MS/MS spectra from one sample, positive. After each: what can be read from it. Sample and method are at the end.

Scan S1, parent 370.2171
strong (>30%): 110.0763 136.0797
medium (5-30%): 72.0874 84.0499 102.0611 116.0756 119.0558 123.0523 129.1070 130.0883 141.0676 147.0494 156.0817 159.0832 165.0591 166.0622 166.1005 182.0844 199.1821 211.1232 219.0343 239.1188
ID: Not annotated. RT 1.4 min.

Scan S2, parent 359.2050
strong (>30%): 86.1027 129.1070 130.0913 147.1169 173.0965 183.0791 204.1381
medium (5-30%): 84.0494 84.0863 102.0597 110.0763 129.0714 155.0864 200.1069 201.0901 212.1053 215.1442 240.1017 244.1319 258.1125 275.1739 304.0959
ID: Not annotated. RT 2.4 min.

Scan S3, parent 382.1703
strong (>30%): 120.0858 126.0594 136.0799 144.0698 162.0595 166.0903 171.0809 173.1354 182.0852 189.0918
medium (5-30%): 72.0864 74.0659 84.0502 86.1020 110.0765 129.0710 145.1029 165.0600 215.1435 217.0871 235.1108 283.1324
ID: Formula candidates: C19H28NO5S+, score 0.30. RT 2.8 min.

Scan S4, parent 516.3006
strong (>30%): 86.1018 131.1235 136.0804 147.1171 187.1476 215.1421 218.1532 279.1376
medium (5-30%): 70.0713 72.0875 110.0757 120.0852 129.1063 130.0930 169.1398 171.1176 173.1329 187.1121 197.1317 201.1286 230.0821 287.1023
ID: No annotation. RT 3.1 min.

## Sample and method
Species: Mus musculus
Instrument: impact
This injection: health: healthy; latitude and longitude as deposited: 32.84 N, 117.26 W; time: day 10 post-infection; method: LC-MS C18 positive ESI, maXis Impact; infection phase: post; treatment: uninfected control; material: feces; extract: 50% methanol
